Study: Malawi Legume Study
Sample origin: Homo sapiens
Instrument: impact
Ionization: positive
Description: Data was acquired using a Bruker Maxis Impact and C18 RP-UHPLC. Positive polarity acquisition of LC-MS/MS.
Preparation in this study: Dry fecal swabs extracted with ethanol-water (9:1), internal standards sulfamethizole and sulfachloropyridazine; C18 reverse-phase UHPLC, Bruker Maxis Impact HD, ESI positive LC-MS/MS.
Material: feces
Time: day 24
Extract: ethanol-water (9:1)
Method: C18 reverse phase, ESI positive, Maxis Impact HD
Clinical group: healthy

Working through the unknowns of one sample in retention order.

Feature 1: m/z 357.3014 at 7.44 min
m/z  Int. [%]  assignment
84.092  13
111.083  11
111.120  14
135.118  16  C10H15+
139.112  11  C9H15O+
143.107  15  C8H15O2+
149.133  12  C11H17+
181.163  12
247.244  25  C18H31+
248.254  22
265.255  100  C18H33O+ (loss of C3H8O3)
266.254  12
283.261  16
355.288  19
Assignment: A weak lead: MG 18:1, C21H40O4, [M+H]+.

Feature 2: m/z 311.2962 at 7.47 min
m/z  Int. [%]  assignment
95.086  13  C7H11+
97.065  14  C6H9O+
125.132  16  C9H17+
135.117  36  C10H15+
139.147  13
149.052  16
157.122  14  C9H17O2+
199.174  15
247.243  56  C18H31+ (loss of C2H8O2)
248.252  20
265.253  84  C18H33O+ (loss of C2H6O)
266.253  13
270.281  22
311.296  100  C20H39O2+ (precursor)
Assignment: Probably FA 18:1 ethyl ester, C20H38O2, as [M+H]+.

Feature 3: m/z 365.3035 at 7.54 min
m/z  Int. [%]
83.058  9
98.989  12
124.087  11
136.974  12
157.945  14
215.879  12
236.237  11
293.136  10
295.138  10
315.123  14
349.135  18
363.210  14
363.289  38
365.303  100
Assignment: Best ion formula, uncertain: C23H41O3+. A better scan would help confirm this.

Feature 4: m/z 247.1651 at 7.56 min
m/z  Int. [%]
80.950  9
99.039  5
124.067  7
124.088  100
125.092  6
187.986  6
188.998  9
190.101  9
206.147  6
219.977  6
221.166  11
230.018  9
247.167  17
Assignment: Best ion formula, uncertain: C12H19N6+. A better scan would help confirm this.

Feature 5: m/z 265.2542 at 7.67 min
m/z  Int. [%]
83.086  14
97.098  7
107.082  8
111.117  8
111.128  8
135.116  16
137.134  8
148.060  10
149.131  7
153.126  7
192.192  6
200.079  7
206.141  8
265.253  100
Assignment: The ion is C18H33O+. A better scan would help confirm this.

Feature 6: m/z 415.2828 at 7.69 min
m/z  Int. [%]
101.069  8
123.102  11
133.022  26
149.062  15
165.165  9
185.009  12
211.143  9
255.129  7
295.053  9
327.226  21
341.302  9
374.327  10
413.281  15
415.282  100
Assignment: Best ion formula, uncertain: C24H40NaO4+. A better scan would help confirm this.

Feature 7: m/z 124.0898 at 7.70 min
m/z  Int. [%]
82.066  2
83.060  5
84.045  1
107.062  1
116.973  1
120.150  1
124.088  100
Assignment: Low-mass fragments fit 82.066 C5H8N+.

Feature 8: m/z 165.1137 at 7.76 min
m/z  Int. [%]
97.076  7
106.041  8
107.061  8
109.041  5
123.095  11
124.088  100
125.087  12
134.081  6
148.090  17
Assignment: Low-mass fragments fit 97.076 C5H9N2+.

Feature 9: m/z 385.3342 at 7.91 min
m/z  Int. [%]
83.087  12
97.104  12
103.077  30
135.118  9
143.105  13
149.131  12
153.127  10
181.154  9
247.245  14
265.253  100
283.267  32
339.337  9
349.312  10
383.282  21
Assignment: The ion is C23H45O4+. A better scan would help confirm this. Some main peaks are unassigned, so the spectrum may be mixed.

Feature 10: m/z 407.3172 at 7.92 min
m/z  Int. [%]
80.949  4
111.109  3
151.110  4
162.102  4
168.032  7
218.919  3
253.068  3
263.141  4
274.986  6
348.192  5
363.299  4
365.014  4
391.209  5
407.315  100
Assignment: Best ion formula, uncertain: C23H44NaO4+. This ion alone may not settle the call.

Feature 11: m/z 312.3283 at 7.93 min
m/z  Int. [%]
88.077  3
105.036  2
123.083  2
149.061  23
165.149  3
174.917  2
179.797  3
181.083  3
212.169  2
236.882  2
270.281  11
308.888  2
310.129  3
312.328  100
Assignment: Best ion formula, uncertain: C20H42NO+. A better scan would help confirm this.

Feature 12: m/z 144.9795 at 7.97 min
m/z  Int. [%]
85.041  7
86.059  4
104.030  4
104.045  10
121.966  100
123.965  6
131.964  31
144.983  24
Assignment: Reads as inorganic or metal-containing ion.

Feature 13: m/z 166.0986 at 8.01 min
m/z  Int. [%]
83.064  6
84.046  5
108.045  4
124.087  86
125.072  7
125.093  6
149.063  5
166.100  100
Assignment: Candidate ion formulas, none certain: C8H12N3O+ 0.12. Neutral losses: C2H2O to 124.087. Low-mass fragments fit 125.072 C6H9N2O+, 108.045 C6H6NO+.

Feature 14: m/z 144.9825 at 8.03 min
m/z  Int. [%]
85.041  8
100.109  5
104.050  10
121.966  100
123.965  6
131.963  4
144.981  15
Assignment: Reads as inorganic or metal-containing ion.

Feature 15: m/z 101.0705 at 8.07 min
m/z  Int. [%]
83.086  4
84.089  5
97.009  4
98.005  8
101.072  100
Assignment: Ion C4H9N2O+, likely [M+H]+ of C4H8N2O; structure open.

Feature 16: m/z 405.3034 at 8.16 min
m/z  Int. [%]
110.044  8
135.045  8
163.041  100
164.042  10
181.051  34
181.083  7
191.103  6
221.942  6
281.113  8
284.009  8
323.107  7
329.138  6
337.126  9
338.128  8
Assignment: Best ion formula, uncertain: C25H41O4+. A better scan would help confirm this. Some main peaks are unassigned, so the spectrum may be mixed.

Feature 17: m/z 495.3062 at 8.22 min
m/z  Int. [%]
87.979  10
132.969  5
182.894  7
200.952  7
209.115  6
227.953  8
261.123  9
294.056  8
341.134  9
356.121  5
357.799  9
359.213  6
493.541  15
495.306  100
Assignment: Best ion formula, uncertain: C29H44NaO5+. This ion alone may not settle the call.

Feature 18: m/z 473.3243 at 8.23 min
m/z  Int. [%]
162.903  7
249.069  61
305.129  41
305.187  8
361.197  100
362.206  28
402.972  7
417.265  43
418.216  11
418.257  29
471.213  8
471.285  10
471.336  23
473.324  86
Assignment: Best ion formula, uncertain: C29H45O5+. A better scan would help confirm this.

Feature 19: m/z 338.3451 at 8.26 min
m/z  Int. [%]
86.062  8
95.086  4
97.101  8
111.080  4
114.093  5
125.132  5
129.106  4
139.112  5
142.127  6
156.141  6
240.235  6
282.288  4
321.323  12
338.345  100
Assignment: The ion is C22H44NO+. A better scan would help confirm this.

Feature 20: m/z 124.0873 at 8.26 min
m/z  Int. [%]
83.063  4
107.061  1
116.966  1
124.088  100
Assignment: The ion is C6H10N3+.

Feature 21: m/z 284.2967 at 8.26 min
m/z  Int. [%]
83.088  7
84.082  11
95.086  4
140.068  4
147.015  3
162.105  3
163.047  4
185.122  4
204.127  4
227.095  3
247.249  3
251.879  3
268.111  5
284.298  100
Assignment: Low-mass fragments fit 84.082 C5H10N+. Often a marker: 84.082 (lysine or pipecolate immonium); isomers are possible.

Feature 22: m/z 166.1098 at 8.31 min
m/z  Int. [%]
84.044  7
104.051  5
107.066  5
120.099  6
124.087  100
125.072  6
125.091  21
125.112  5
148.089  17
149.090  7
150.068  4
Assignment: Candidate ion formulas, none certain: C7H12N5+ 0.13. Low-mass fragments fit 125.072 C6H9N2O+.

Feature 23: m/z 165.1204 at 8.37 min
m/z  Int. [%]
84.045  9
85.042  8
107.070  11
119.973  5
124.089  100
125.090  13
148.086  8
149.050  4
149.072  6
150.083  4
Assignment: Best ion formula, uncertain: C9H14N3+. What was isolated is the M+1 isotope of that ion.

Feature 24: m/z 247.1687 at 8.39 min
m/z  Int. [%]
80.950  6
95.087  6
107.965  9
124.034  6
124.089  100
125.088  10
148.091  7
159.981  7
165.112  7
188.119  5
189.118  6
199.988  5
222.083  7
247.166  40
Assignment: Best ion formula, uncertain: C16H23O2+. A better scan would help confirm this.

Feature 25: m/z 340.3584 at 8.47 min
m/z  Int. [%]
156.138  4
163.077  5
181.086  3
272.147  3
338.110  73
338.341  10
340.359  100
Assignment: Best ion formula, uncertain: C22H46NO+. A better scan would help confirm this.

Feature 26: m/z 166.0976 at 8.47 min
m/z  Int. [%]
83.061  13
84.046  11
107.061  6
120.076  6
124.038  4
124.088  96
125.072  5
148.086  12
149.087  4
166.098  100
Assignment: Ion C8H12N3O+, likely [M+H]+ of C8H11N3O; structure open.

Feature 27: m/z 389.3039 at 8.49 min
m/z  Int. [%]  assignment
124.088  12
141.057  10
147.043  100  C9H7O2+
148.043  8
151.119  9
165.018  9
165.055  43  C9H9O3+
166.055  10
169.033  8
184.885  19
248.082  9
273.032  9
387.159  18
387.200  58
Assignment: Ion C25H41O3+, likely [M+H]+ of C25H40O3; structure open. A better scan would help confirm this.
Possible structures for C25H40O3 [M+H]+ (probability): Hexadecyl 3-(4-hydroxyphenyl)prop-2-enoate, CCCCCCCCCCCCCCCCOC(=O)C=Cc1ccc(O)cc1, p=0.20; 3-(4-hexadecoxyphenyl)prop-2-enoic acid, CCCCCCCCCCCCCCCCOc1ccc(C=CC(=O)O)cc1, p=0.08; 3-(2-hexadecoxyphenyl)prop-2-enoic acid, CCCCCCCCCCCCCCCCOc1ccccc1C=CC(=O)O, p=0.04; not listed, p=0.68

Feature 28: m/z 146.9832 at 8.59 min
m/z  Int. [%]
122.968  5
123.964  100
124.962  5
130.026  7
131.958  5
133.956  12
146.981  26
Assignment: Reads as inorganic or metal-containing ion.

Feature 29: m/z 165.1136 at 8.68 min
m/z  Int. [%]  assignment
81.040  7
82.066  5  C5H8N+ (loss of C3H5N3)
107.060  10  C6H7N2+ (loss of C2H6N2)
111.068  4
122.012  6
124.062  10
124.086  100  C6H10N3+ (loss of C2H3N)
125.064  5
125.083  10  C5H9N4+ (loss of C3H4)
126.070  5
148.085  18
149.075  8
150.069  4
165.111  31
Assignment: Best ion formula, uncertain: C8H13N4+. A better scan would help confirm this.
